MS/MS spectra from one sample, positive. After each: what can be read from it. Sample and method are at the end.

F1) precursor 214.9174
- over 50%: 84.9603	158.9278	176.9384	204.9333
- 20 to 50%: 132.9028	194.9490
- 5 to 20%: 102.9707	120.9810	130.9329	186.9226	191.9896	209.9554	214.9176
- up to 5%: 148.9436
Likely inorganic or metal-containing ion. RT 33 s.

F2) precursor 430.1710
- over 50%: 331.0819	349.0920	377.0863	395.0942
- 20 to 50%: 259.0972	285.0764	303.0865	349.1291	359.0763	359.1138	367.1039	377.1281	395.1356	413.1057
Ion C19H28NO10+, likely [M+NH4]+ of C19H24O10; structure open. RT 46 s.

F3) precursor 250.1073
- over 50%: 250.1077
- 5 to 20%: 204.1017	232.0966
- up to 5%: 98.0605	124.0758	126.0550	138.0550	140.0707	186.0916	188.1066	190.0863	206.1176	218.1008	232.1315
Composition C13H16NO4+; not identified further. RT 57 s.
Annotated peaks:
98.0605: C5H8NO+ (loss of C8H8O3)
124.0758: C7H10NO+ (loss of C6H6O3)
126.0550: C6H8NO2+ (loss of C7H8O2)
138.0550: C7H8NO2+ (loss of C6H8O2)
140.0707: C7H10NO2+ (loss of C6H6O2)
186.0916: C12H12NO+ (loss of CH2O2 + H2O)
190.0863: C11H12NO2+ (loss of C2H4O2)
204.1017: C12H14NO2+ (loss of CH2O2)
206.1176: C12H16NO2+ (loss of CO2)
250.1077: precursor

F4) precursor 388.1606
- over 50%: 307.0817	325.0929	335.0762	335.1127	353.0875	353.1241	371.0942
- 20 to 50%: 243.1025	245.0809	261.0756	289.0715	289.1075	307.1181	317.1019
Ion C17H26NO9+, likely [M+NH4]+ of C17H22O9; structure open. RT 65 s.
Annotated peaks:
243.1025: C15H15O3+ (loss of C2H11NO6)
245.0809: C14H13O4+ (loss of C3H13NO5)
289.0715: C15H13O6+ (loss of C2H13NO3)
289.1075: C16H17O5+ (loss of CH9NO4)
307.0817: C15H15O7+ (loss of C2H11NO2)
307.1181: C16H19O6+ (loss of CH7NO3)
325.0929: C15H17O8+ (loss of C2H9NO)
335.1127: C17H19O7+ (loss of 2 H2O + NH3)
353.1241: C17H21O8+ (loss of H2O + NH3)

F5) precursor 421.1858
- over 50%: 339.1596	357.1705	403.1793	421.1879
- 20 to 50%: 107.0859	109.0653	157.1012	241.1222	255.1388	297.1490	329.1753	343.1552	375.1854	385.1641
Ion C22H29O8+, likely [M+H]+ of C22H28O8; structure open. RT 340 s.
Annotated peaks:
107.0859: C8H11+
109.0653: C7H9O+
157.1012: C12H13+
241.1222: C16H17O2+ (loss of C6H12O6)
255.1388: C17H19O2+ (loss of C5H10O6)
297.1490: C19H21O3+ (loss of C3H8O5)
329.1753: C20H25O4+ (loss of C2H4O4)
339.1596: C21H23O4+ (loss of CH6O4)
343.1552: C20H23O5+ (loss of C2H6O3)
357.1705: C21H25O5+ (loss of CH2O2 + H2O)
421.1879: precursor

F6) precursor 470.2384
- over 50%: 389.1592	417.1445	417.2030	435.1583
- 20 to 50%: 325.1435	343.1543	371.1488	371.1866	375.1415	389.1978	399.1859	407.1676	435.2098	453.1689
Ion C23H36NO9+, likely [M+NH4]+ of C23H32O9; structure open. RT 349 s.

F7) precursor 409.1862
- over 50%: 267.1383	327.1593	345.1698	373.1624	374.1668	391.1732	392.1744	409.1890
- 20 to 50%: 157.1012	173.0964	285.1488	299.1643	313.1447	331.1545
Ion C21H29O8+, likely [M+H]+ of C21H28O8; structure open. RT 394 s.
Annotated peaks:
157.1012: C12H13+
267.1383: C18H19O2+ (loss of C3H10O6)
285.1488: C18H21O3+ (loss of C3H8O5)
299.1643: C19H23O3+ (loss of C2H6O5)
313.1447: C19H21O4+ (loss of C2H8O4)
327.1593: C20H23O4+ (loss of CH6O4)
331.1545: C19H23O5+ (loss of C2H6O3)
345.1698: C20H25O5+ (loss of CH2O2 + H2O)
409.1890: precursor

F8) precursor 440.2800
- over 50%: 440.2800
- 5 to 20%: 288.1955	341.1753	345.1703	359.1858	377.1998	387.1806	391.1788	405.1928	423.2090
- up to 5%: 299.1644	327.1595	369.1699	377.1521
Unknown. RT 419 s.

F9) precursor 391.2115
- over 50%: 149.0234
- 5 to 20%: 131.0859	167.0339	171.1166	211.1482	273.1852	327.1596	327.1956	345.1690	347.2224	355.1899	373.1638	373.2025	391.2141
Ion C22H31O6+, likely [M+H]+ of C22H30O6; structure open. RT 442 s.
Annotated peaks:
131.0859: C10H11+
149.0234: C8H5O3+
167.0339: C8H7O4+
171.1166: C13H15+
211.1482: C16H19+ (loss of C6H12O6)
273.1852: C18H25O2+ (loss of C4H6O4)
327.1596: C20H23O4+ (loss of C2H8O2)
347.2224: C21H31O4+ (loss of CO2)
373.2025: C22H29O5+ (loss of H2O)
391.2141: precursor

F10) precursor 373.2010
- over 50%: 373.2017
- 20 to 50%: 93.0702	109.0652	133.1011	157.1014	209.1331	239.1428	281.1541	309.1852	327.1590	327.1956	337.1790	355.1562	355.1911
Ion C22H29O5+, likely [M+H]+ of C22H28O5; structure open. RT 463 s.
Annotated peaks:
93.0702: C7H9+
109.0652: C7H9O+
133.1011: C10H13+
157.1014: C12H13+
209.1331: C16H17+ (loss of C6H12O5)
281.1541: C19H21O2+ (loss of C3H8O3)
309.1852: C21H25O2+ (loss of CH2O2 + H2O)
355.1911: C22H27O4+ (loss of H2O)
373.2017: precursor

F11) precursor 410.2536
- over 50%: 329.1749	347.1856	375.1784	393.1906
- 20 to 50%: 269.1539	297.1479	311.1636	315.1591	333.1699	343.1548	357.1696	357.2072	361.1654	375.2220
Ion C22H36NO6+, likely [M+NH4]+ of C22H32O6; structure open. RT 483 s.
Annotated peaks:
329.1749: C20H25O4+ (loss of C2H11NO2)
333.1699: C19H25O5+ (loss of C3H11NO)
347.1856: C20H27O5+ (loss of C2H9NO)
357.2072: C22H29O4+ (loss of 2 H2O + NH3)

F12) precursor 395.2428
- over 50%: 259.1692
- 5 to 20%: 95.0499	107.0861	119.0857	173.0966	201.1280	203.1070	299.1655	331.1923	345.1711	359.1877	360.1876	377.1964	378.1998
Ion C22H35O6+, likely [M+H]+ of C22H34O6; structure open. RT 490 s.
Annotated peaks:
95.0499: C6H7O+
107.0861: C8H11+
119.0857: C9H11+
201.1280: C14H17O+ (loss of C8H18O5)
203.1070: C13H15O2+ (loss of C9H20O4)
259.1692: C17H23O2+ (loss of C5H12O4)
299.1655: C19H23O3+ (loss of C3H12O3)
331.1923: C20H27O4+ (loss of C2H8O2)

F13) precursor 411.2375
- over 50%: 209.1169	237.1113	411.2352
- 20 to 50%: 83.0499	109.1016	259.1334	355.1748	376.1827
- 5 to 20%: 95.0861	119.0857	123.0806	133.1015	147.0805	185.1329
Small ions: 147.0805 C10H11O+, 133.1015 C10H13+, 123.0806 C8H11O+, 119.0857 C9H11+, 109.1016 C8H13+, 95.0861 C7H11+, 83.0499 C5H7O+. RT 494 s.

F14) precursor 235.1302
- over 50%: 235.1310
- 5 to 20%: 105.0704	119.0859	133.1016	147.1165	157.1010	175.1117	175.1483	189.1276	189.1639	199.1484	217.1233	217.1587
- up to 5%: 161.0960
Best ion formula, uncertain: C12H20NaO3+. RT 514 s.
Annotated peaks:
105.0704: C8H9+ (loss of C4H11NaO3)
119.0859: C9H11+ (loss of C3H9NaO3)
133.1016: C10H13+ (loss of C2H7NaO3)
147.1165: C11H15+ (loss of CH5NaO3)
157.1010: C12H13+ (loss of H7NaO3)
161.0960: C11H13O+ (loss of CH7NaO2)
175.1117: C12H15O+ (loss of H5NaO2)
235.1310: precursor

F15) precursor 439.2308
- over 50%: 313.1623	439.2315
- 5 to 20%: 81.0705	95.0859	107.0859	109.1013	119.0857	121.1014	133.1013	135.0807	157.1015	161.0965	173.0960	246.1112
Small ions: 157.1015 C12H13+, 135.0807 C9H11O+, 133.1013 C10H13+, 121.1014 C9H13+, 119.0857 C9H11+, 109.1013 C8H13+, 107.0859 C8H11+, 95.0859 C7H11+, 81.0705 C6H9+. RT 531 s.

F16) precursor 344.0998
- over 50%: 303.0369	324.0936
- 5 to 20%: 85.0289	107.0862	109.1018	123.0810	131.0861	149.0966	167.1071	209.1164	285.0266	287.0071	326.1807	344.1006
Mass differences fit HF to 324.0936. Small ions: 149.0966 C10H13O+, 131.0861 C10H11+, 123.0810 C8H11O+, 109.1018 C8H13+, 107.0862 C8H11+, 85.0289 C4H5O2+. RT 545 s.

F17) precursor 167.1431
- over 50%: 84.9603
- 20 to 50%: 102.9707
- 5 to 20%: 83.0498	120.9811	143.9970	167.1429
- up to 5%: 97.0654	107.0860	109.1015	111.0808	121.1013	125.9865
Composition C11H19O+; not identified further. This scan alone may not settle the call. Much of the strong signal is not assigned to this ion. RT 549 s.

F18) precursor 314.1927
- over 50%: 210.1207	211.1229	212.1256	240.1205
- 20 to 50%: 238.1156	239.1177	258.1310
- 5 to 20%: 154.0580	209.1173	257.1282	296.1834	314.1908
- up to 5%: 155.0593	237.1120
Mass differences fit H2O to 296.1834, C4H8 to 258.1310. RT 554 s.

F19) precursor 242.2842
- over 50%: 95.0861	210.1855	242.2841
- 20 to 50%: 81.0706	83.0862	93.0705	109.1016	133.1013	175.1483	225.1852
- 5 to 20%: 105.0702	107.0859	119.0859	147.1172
Best ion formula, uncertain: C16H36N+. RT 561 s.

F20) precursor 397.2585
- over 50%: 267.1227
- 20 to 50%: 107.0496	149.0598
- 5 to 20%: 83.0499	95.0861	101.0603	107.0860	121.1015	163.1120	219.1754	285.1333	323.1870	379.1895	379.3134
Ion C22H37O6+, likely [M+H]+ of C22H36O6; structure open. RT 562 s.
Annotated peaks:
83.0499: C5H7O+
95.0861: C7H11+
101.0603: C5H9O2+
107.0496: C7H7O+
107.0860: C8H11+
121.1015: C9H13+
149.0598: C9H9O2+
163.1120: C11H15O+
219.1754: C15H23O+ (loss of C7H14O5)
285.1333: C14H21O6+ (loss of C8H16)
323.1870: C18H27O5+ (loss of C4H10O)
Structure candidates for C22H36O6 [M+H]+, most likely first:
CC(C)(C)c1cc(CCC(=O)OCC(CO)(CO)CO)cc(C(C)(C)C)c1O (0.44)
other (0.56)

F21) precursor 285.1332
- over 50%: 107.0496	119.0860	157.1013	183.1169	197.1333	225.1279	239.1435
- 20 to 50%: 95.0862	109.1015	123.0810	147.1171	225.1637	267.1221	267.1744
Best ion formula, uncertain: C14H21O6+. RT 562 s.
Annotated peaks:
95.0862: C7H11+ (loss of C7H10O6)
107.0496: C7H7O+ (loss of C7H14O5)
109.1015: C8H13+ (loss of C6H8O6)
119.0860: C9H11+ (loss of C5H10O6)
123.0810: C8H11O+ (loss of C6H10O5)
147.1171: C11H15+ (loss of C3H6O6)
157.1013: C12H13+ (loss of C2H8O6)

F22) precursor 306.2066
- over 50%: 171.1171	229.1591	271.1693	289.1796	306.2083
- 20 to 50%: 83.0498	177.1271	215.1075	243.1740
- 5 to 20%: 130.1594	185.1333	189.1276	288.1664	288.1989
Ion C18H28NO3+, likely [M+NH4]+ of C18H24O3; structure open. RT 566 s.
Annotated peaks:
83.0498: C5H7O+
171.1171: C13H15+ (loss of C5H13NO3)
177.1271: C12H17O+ (loss of C6H11NO2)
185.1333: C14H17+ (loss of C4H11NO3)
189.1276: C13H17O+ (loss of C5H11NO2)
229.1591: C16H21O+ (loss of C2H7NO2)
271.1693: C18H23O2+ (loss of H2O + NH3)
306.2083: precursor

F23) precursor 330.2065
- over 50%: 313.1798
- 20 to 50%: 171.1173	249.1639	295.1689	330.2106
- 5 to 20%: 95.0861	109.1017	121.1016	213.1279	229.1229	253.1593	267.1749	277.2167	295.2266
Ion C20H28NO3+, likely [M+NH4]+ of C20H24O3; structure open. RT 572 s.

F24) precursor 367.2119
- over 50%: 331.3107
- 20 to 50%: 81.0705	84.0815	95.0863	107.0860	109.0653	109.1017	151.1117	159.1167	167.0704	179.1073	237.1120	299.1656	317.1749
Small ions: 109.1017 C8H13+, 109.0653 C7H9O+, 107.0860 C8H11+, 95.0863 C7H11+, 84.0815 C5H10N+, 81.0705 C6H9+. Possible markers: 84.0815 (lysine or pipecolate immonium). RT 583 s.

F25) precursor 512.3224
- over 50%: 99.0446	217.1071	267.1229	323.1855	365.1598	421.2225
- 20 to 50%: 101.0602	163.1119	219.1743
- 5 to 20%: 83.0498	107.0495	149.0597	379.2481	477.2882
Best ion formula, uncertain: C27H46NO8+. RT 592 s.
Annotated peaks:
83.0498: C5H7O+
99.0446: C5H7O2+
101.0602: C5H9O2+
107.0495: C7H7O+
149.0597: C9H9O2+
163.1119: C11H15O+
217.1071: C10H17O5+
219.1743: C15H23O+
267.1229: C14H19O5+
323.1855: C18H27O5+ (loss of C9H19NO3)
379.2481: C22H35O5+ (loss of C5H11NO3)

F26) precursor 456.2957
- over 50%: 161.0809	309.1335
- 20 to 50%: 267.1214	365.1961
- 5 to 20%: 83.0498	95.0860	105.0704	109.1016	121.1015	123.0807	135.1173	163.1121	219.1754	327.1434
Best ion formula, uncertain: C24H42NO7+. RT 593 s.
Annotated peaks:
83.0498: C5H7O+
95.0860: C7H11+
105.0704: C8H9+
109.1016: C8H13+
121.1015: C9H13+
123.0807: C8H11O+
135.1173: C10H15+
161.0809: C7H13O4+
163.1121: C11H15O+
219.1754: C15H23O+

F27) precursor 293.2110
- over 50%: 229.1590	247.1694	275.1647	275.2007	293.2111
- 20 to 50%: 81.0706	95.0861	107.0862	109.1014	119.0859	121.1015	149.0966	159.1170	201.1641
Composition C18H29O3+; not identified further. RT 599 s.
Annotated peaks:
81.0706: C6H9+
95.0861: C7H11+ (loss of C11H18O3)
107.0862: C8H11+ (loss of C10H18O3)
109.1014: C8H13+ (loss of C10H16O3)
119.0859: C9H11+ (loss of C9H18O3)
121.1015: C9H13+ (loss of C9H16O3)
149.0966: C10H13O+ (loss of C8H16O2)
159.1170: C12H15+ (loss of C6H14O3)
201.1641: C15H21+ (loss of C3H8O3)
229.1590: C16H21O+ (loss of C2H8O2)
247.1694: C16H23O2+ (loss of C2H6O)
275.2007: C18H27O2+ (loss of H2O)
293.2111: precursor

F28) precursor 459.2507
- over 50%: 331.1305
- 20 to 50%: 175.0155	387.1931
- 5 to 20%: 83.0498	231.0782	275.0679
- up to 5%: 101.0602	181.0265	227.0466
Best ion formula, uncertain: C20H40N2NaO6S+. Another ion of the same compound would help confirm this. RT 600 s.
Annotated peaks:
83.0498: C5H7O+
275.0679: C8H16N2NaO5S+ (loss of C12H24O)
331.1305: C12H24N2NaO5S+ (loss of C8H16O)
387.1931: C16H32N2NaO5S+ (loss of C4H8O)

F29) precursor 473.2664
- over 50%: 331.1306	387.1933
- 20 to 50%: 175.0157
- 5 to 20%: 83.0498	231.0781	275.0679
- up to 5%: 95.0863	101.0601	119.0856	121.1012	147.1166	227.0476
Formula candidates: C29H38NaO4+ (89% of fragment height). Small ions: 83.0498 C5H7O+. RT 603 s.

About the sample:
Source given for the study: environmental samples
Instrument: Q Exactive
Preparation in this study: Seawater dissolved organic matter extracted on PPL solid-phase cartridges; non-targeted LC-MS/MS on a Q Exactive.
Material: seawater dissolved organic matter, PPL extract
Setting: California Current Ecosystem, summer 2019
Extract: PPL solid-phase extraction
Dataset: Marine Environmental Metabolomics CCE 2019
